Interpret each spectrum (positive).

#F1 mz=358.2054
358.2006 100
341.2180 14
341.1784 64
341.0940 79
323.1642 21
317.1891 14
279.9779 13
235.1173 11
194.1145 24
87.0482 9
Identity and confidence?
Neutral losses: NH3 to 341.1784. Formula: undetermined. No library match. Observed at 0.4 min.

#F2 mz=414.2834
414.2864 100 C22H40NO6+ (precursor)
361.1793 8
312.0196 5
285.1348 54 C14H21O6+
239.1274 11 C13H19O4+
221.1137 16
179.1057 5 C11H15O2+
135.0819 10
121.0636 7 C8H9O+
103.0398 6 C4H7O3+
Which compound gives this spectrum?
Best ion formula, uncertain: C22H40NO6+. Estimated probability 0.79. Observed at 0.6 min.

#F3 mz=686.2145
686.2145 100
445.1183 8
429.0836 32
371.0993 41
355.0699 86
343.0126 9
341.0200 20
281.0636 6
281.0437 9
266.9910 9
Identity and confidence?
Reads as siloxane background ion. Estimated probability 0.95. Observed at 6.7 min.

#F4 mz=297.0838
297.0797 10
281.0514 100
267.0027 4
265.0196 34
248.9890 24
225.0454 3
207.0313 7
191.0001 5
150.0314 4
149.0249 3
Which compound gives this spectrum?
Reads as siloxane background ion. Estimated probability 0.95. Observed at 1.5 min.

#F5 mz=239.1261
222.1298 7
221.1389 13
209.1044 7
197.0410 18
163.0762 100 C10H11O2+
116.9683 23
105.0343 49 C7H5O+
98.9776 7
77.0385 10 C6H5+
59.0515 9
Annotation?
Ion C13H19O4+, likely [M+H]+ of C13H18O4; structure open. Likely class: Benzene and substituted derivatives. Estimated probability 0.74. Observed at 5.2 min.

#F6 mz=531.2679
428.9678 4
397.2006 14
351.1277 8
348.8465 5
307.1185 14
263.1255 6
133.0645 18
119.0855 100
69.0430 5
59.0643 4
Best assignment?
Low-mass fragments fit 119.0855 C9H11+. Formula candidates: C26H40N2NaO8+, score 0.14. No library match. Observed at 2.3 min.

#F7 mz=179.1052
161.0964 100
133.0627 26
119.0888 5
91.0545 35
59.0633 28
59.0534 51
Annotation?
Neutral losses: C2H6O to 133.0627. Low-mass fragments fit 91.0545 C7H7+. Possible markers: 91.0545 (benzyl or tropylium). Formula: undetermined. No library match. Observed at 0.5 min.

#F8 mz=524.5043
524.5030 29 C33H66NO3+ (precursor)
506.4927 100 C33H64NO2+
488.4817 9 C33H62NO+
483.3478 2
476.4803 4 C32H62NO+
451.2242 2
264.2654 2
254.2483 11 C16H32NO+
236.2362 71 C16H30N+
224.2356 8 C15H30N+
Which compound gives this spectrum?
Likely the lipid Cer 33:1;O2 (C33H65NO3, [M+H]+). Estimated probability 0.80. Observed at 6.6 min.

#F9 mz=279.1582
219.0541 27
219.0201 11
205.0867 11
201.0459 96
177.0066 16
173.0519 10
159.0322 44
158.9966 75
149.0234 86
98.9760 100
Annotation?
Reads as calcium adduct ion (CaC10H27N2O4+). Estimated probability 0.73. Observed at 6.7 min.

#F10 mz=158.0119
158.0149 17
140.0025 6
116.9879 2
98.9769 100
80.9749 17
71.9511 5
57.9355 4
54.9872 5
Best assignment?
Reads as inorganic or metal-containing ion. Estimated probability 0.80. Observed at 0.9 min.

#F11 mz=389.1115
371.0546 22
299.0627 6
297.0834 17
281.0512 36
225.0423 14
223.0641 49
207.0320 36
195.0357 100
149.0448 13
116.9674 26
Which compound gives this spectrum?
Formula: undetermined. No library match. Observed at 1.4 min.

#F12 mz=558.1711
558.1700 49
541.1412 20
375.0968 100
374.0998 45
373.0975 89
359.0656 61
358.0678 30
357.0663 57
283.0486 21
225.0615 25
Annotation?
Formula candidates: C26H28N3O11+, score 0.32. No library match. Observed at 3.1 min.

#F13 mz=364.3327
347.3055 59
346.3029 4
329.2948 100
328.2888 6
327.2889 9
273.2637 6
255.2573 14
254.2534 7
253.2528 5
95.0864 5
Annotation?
Best ion formula, uncertain: C20H44NO4+. The selected precursor is its M+2 isotope peak. Estimated probability 0.85. Observed at 3.3 min.

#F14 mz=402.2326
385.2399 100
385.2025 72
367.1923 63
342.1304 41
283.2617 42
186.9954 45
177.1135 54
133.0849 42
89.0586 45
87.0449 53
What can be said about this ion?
Low-mass fragments fit 89.0586 C4H9O2+, 87.0449 C4H7O2+. Possible markers: 89.0586 (polyethylene glycol unit). Formula: undetermined. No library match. Observed at 0.4 min.

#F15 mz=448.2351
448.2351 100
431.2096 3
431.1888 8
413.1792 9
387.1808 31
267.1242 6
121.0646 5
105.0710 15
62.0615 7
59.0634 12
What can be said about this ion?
Neutral losses: NH3 to 431.2096. Low-mass fragments fit 105.0710 C8H9+. Formula: undetermined. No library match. Observed at 0.5 min.

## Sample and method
Species: Homo sapiens
Method: positive mode
Run type: standard
Material: lipid standards
Data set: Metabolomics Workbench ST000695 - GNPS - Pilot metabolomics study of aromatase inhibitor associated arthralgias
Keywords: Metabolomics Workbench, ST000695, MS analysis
